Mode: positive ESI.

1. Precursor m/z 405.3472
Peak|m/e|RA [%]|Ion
1|389.3557|4|
2|387.3336|18|
3|372.3199|4|
4|371.3130|26|
5|370.3084|100|C25H40NO+ (H2O + NH3 lost)
6|369.3275|7|
7|339.2213|6|
8|328.2687|5|
9|318.2797|4|C21H36NO+ (C4H9NO lost)
10|220.1590|5|
11|213.1639|4|C16H21+
12|175.1459|5|
13|173.1331|4|
14|159.1151|5|
15|152.1071|6|C9H14NO+
16|150.0921|6|
17|147.1175|8|
18|138.0913|5|C8H12NO+
19|131.0870|5|
20|129.0668|5|
21|123.1167|4|C9H15+
22|122.0616|9|
Assignment: Ion formula C25H45N2O2+; adduct and structure open. This scan alone may not settle the call. Retention time: 6.5 min.
Chance of each structure: 0.04 CNC(=O)CCC(C)C1CCC2C3CC=C4CC(O)CCC4(C)C3CCC12C as [M+NH4]+; 0.04 CCCCNC(=O)C(C)CC(O)C(N)CC(CC)Cc1ccc(C(C)(C)C)cc1 as [M+H]+; 0.03 CCC1C(O)C2C3CCC(C(C)CC#N)C3(C)CCC2C2(C)CCC(O)CC12 as [M+NH4]+; 0.89 none of these

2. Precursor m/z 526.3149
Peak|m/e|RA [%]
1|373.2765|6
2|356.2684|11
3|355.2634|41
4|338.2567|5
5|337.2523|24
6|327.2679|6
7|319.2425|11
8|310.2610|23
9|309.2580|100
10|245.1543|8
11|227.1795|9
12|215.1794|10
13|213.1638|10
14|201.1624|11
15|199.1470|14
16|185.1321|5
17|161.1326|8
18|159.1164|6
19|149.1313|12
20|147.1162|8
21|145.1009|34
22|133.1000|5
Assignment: Low-mass fragments fit 161.1326 C12H17+, 159.1164 C12H15+, 147.1162 C11H15+, 145.1009 C11H13+. Retention time: 6.6 min.

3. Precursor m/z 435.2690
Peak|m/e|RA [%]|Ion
1|435.2711|100|C23H40NaO6+ (precursor)
2|433.2625|3|
3|401.3503|2|
4|384.3313|2|
5|377.2619|2|
6|376.2495|2|
7|375.2493|7|C21H36NaO4+ (C2H4O2 lost)
8|370.3126|3|
9|358.2409|2|
10|357.2402|13|
11|334.2493|2|
12|333.2411|20|C21H33O3+
13|295.1477|9|
14|273.2213|2|C19H29O+
15|233.1196|2|
16|207.1331|2|
17|189.1622|1|
18|185.1338|1|
19|175.1494|1|
20|137.0548|2|
21|125.0188|2|
22|107.0835|2|
Assignment: Best ion formula, uncertain: C23H40NaO6+. This scan alone may not settle the call. Retention time: 6.6 min.

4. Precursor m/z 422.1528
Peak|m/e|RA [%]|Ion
1|422.1523|39|C20H25FN3O4S+ (precursor)
2|407.3439|6|
3|345.1780|4|
4|344.1755|10|C19H23FN3O2+ (CH2O2S lost)
5|343.1660|2|
6|342.1635|8|
7|328.1452|3|
8|285.1596|4|
9|284.1541|23|C17H19FN3+
10|282.1383|6|C17H17FN3+
11|271.1429|17|
12|270.1393|100|C16H17FN3+
13|269.1964|3|
14|257.1315|4|
15|256.1240|10|C15H15FN3+
16|255.1131|4|
17|243.1123|3|
18|242.1091|7|
19|241.0963|2|
20|201.0826|5|C12H10FN2+
21|147.1175|3|
Assignment: [M+H]+ of C20H24FN3O4S; a weak lead is CC(C)c1nc(N(C)S(C)(=O)=O)nc(-c2ccc(F)cc2)c1C=CC1OCCO1 or something close to it. Retention time: 6.6 min.

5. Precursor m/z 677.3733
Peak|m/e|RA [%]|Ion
1|677.3715|100|C31H58NaO14+ (precursor)
2|674.3854|1|
3|516.3204|6|
4|515.3212|13|C27H47O9+
5|495.0988|1|
6|393.2297|1|
7|374.7474|1|
8|365.1040|2|C12H22NaO11+
9|363.1767|1|
10|305.0757|1|
11|278.1104|1|
12|263.2383|1|
13|251.0956|1|
14|248.0575|1|
15|187.0341|1|
16|107.0875|1|
17|102.0531|1|
18|95.0129|1|C5H3O2+
Assignment: Best ion formula, uncertain: C31H58NaO14+. This scan alone may not settle the call. Retention time: 6.7 min.

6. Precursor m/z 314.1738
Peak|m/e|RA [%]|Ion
1|298.3210|3|
2|227.0682|9|
3|201.0864|3|
4|197.0599|4|C13H9O2+
5|171.0797|5|C12H11O+
6|169.0650|16|C12H9O+
7|162.0611|3|
8|161.0591|30|C10H9O2+
9|153.1135|5|
10|152.1093|5|
11|147.1124|4|
12|147.0794|4|
13|141.0717|10|
14|138.0899|37|
15|135.0450|7|
16|133.0588|3|
17|132.0528|11|
18|131.0481|100|C9H7O+
19|115.0511|6|
20|112.0770|5|
21|104.0573|5|
22|103.0550|31|
Assignment: Best ion formula, uncertain: C19H24NO3+. This scan alone may not settle the call. Retention time: 6.7 min.

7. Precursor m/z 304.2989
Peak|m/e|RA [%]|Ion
1|304.2990|45|C21H38N+ (precursor)
2|213.2407|12|
3|212.2366|100|C14H30N+ (C7H8 lost)
4|92.0580|7|
5|91.0548|66|C7H7+
Assignment: Likely Benzododecinium, CCCCCCCCCCCC[N+](C)(C)Cc1ccccc1 or a close isomer (C21H38N, [M]+). Class: Benzene and substituted derivatives. This scan alone may not settle the call. Retention time: 6.8 min.
Chance of each structure for C21H38N [M]+: 0.90 Benzododecinium, CCCCCCCCCCCC[N+](C)(C)Cc1ccccc1; 0.10 none of these

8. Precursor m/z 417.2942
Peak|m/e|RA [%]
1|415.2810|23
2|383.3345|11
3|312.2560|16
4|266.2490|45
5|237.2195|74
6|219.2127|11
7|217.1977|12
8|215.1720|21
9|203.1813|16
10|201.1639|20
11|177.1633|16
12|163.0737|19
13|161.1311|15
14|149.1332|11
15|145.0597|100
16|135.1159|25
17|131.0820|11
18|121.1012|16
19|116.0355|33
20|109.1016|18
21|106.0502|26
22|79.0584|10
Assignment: Low-mass fragments fit 145.0597 C5H9N2O3+, 135.1159 C10H15+, 121.1012 C9H13+, 106.0502 C3H8NO3+. Retention time: 6.8 min.

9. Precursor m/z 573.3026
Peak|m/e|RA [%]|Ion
1|335.0738|2|
2|315.2773|3|
3|314.2758|21|
4|313.2726|100|C19H37O3+
5|261.0368|3|
6|239.2359|5|C16H31O+
7|173.0203|3|
8|155.0106|14|C3H8O5P+
9|98.9840|5|H4O4P+
Assignment: Likely the lipid LPI 16:0 (C25H49O12P, [M+H]+). Retention time: 6.8 min.

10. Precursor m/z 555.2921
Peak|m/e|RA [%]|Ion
1|314.2795|10|
2|313.2726|41|C19H37O3+
3|285.1857|3|
4|243.0258|3|
5|240.2464|3|
6|239.2334|11|
7|184.0729|3|
8|165.0890|2|
9|156.0157|3|
10|155.0101|100|C3H8O5P+
11|127.0414|2|
12|123.1107|3|
13|109.1020|3|
14|98.9855|21|
15|95.0841|4|
Assignment: Likely the lipid LPI 16:0 (C25H49O12P, [M+H-H2O]+). This scan alone may not settle the call. Retention time: 6.9 min.

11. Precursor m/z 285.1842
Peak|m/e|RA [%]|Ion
1|285.1866|6|C19H25O2+ (precursor)
2|267.1771|14|
3|243.1352|7|
4|243.0933|8|
5|227.1045|11|
6|225.1252|13|
7|216.1106|10|
8|215.1059|100|C14H15O2+ (C5H10 lost)
9|203.1077|7|
10|201.0929|9|
11|200.0831|22|C13H12O2+•
12|198.0995|6|
13|197.0939|26|
14|191.1041|9|
15|187.1146|6|
16|183.0801|9|C13H11O+
17|179.0877|6|
18|174.0639|6|
19|173.0597|17|C11H9O2+
20|169.1007|14|C13H13+
21|169.0654|8|
22|145.0665|9|
Assignment: Best ion formula, uncertain: C19H25O2+. Possibly formed in the source. Retention time: 6.9 min.

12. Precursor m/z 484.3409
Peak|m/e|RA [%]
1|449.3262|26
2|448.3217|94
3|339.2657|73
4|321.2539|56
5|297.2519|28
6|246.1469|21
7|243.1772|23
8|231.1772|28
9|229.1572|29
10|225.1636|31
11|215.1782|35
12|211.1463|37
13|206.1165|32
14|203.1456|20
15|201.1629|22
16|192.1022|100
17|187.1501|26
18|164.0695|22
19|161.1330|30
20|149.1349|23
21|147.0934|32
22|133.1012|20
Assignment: C30H46NO4+; most likely C30H45NO4 as [M+H]+. No structure assigned. Retention time: 6.9 min.

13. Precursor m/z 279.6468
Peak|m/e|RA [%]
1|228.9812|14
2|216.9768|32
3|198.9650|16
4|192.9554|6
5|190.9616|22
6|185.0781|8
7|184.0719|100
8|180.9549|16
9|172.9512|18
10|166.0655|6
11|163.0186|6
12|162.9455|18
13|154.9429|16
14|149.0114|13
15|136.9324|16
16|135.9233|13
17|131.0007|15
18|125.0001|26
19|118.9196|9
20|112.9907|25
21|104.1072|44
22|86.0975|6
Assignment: No annotation. Retention time: 6.9 min.

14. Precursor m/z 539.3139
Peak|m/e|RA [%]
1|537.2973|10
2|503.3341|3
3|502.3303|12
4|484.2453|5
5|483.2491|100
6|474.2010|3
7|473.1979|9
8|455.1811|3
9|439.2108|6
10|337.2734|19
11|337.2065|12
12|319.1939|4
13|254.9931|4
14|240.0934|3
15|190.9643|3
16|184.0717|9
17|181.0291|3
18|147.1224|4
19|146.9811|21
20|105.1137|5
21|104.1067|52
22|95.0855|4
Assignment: Low-mass fragments fit 105.1137 C3H13N4+, 104.1067 C5H14NO+. Often a marker: 104.1067 (choline); isomers are possible. Retention time: 6.9 min.

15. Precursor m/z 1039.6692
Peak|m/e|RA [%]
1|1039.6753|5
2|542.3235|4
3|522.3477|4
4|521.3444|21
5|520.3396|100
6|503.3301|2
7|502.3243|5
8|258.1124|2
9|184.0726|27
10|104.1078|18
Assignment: Best ion formula, uncertain: C52H101N2O14P2+. This scan alone may not settle the call. Some main peaks are unassigned, so the spectrum may be mixed. Retention time: 6.9 min.

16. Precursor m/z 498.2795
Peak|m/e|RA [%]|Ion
1|326.2665|16|
2|314.2737|24|
3|313.2717|100|C19H37O3+
4|247.1654|6|
5|245.1549|5|
6|239.2332|6|
7|233.1528|10|C15H21O2+
8|231.1373|6|C15H19O2+
9|203.1780|9|C15H23+
10|189.1623|7|C14H21+
11|187.1508|12|
12|185.1301|11|
13|175.1529|7|
14|173.1308|28|
15|173.0187|9|
16|171.1162|6|C13H15+
17|161.1327|10|C12H17+
18|155.0101|9|C3H8O5P+
19|147.1140|7|
20|109.1000|8|C8H13+
21|107.0815|6|
22|98.9825|7|
Assignment: Best ion formula, uncertain: C22H45NO9P+. Retention time: 6.9 min.

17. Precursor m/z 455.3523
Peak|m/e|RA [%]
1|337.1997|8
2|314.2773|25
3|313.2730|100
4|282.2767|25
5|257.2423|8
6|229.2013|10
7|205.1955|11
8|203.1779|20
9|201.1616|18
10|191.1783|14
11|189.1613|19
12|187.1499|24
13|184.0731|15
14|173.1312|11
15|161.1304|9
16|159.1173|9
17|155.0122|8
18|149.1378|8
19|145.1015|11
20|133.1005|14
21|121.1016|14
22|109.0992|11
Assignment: Low-mass fragments fit 145.1015 C11H13+, 133.1005 C10H13+, 121.1016 C9H13+. Retention time: 6.9 min.

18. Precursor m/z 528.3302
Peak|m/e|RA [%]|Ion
1|493.3109|26|
2|492.3090|93|C31H42NO4+ (2 H2O lost)
3|340.2722|26|
4|339.2681|91|C24H35O+
5|290.1358|29|
6|237.0958|25|
7|236.0914|100|C12H14NO4+
8|218.0799|33|C12H12NO3+
9|215.1797|66|C16H23+
10|211.1489|24|
11|201.1617|56|
12|189.1285|25|
13|177.1273|40|C12H17O+
14|175.1489|37|
15|163.1100|24|
16|161.1325|39|C12H17+
17|154.0491|30|C7H8NO3+
18|149.1311|43|
19|147.1152|26|
20|135.1161|23|C10H15+
21|133.1021|24|
22|121.1015|27|C9H13+
Assignment: [M+H]+ of C31H45NO6; a weak lead is CC(CCC(=O)Nc1ccc(O)c(C(=O)O)c1)C1CCC2C3C(O)CC4CC(O)CCC4(C)C3CCC12C or something close to it. Class: Steroids and steroid derivatives. Retention time: 7.0 min.
Chance of each structure for C31H45NO6 [M+H]+: 0.21 CC(CCC(=O)Nc1ccc(O)c(C(=O)O)c1)C1CCC2C3C(O)CC4CC(O)CCC4(C)C3CCC12C; 0.79 none of these

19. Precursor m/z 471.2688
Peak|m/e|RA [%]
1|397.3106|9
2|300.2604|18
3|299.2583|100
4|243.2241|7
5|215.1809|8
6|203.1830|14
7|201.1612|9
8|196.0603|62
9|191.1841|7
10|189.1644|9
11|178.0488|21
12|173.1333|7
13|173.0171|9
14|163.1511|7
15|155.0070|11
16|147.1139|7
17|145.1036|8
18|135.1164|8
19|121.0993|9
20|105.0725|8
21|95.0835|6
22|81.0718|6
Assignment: Best ion formula, uncertain: C21H44O9P+. This scan alone may not settle the call. Retention time: 7.0 min.

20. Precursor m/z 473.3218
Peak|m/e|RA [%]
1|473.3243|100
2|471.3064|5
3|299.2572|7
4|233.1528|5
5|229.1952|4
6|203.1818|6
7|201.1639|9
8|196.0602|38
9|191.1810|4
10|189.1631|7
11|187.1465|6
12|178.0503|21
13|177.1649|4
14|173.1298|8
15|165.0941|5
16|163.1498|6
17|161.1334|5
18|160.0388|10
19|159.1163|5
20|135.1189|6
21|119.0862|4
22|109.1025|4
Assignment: Low-mass fragments fit 159.1163 C12H15+. Retention time: 7.0 min.

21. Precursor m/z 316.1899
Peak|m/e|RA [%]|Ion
1|226.9148|3|
2|225.0410|3|
3|213.0921|9|
4|195.1142|2|
5|194.1526|5|C12H20NO+
6|187.0744|7|C12H11O2+
7|185.0942|2|
8|172.1307|2|
9|171.0735|3|
10|168.1363|3|
11|159.0806|11|C11H11O+
12|154.1207|2|
13|150.0600|3|
14|140.1063|2|
15|136.0467|17|
16|135.0437|100|C8H7O2+
17|131.0892|4|
18|119.0844|3|
19|112.0740|5|
20|91.0537|2|
Assignment: Best ion formula, uncertain: C19H26NO3+. This scan alone may not settle the call. Retention time: 7.1 min.

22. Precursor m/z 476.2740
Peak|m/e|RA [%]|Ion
1|476.2688|8|C21H44NNaO7P+ (precursor)
2|474.3471|8|
3|473.3215|15|
4|449.2022|13|
5|434.2349|35|
6|433.2334|100|C19H39NaO7P+ (C2H5N lost)
7|415.2263|18|
8|353.2660|13|C19H38NaO4+
9|314.2747|21|
10|313.2718|74|C19H37O3+
11|308.9527|7|
12|205.1238|6|
13|201.1596|17|
14|196.0573|10|
15|195.0025|25|C3H9NaO6P+
16|187.1464|9|
17|176.9890|8|
18|165.0913|43|C10H13O2+
19|159.1171|9|C12H15+
20|144.0781|9|
21|136.9303|7|
22|120.9651|9|
Assignment: A weak lead: LPE 16:0, C21H44NO7P, [M+Na]+. Retention time: 7.1 min.

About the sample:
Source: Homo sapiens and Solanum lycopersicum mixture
MS platform: maXis
Serum percent: 0
Extract: 70/30 methanol/water, SPE Oasis HLB
Material: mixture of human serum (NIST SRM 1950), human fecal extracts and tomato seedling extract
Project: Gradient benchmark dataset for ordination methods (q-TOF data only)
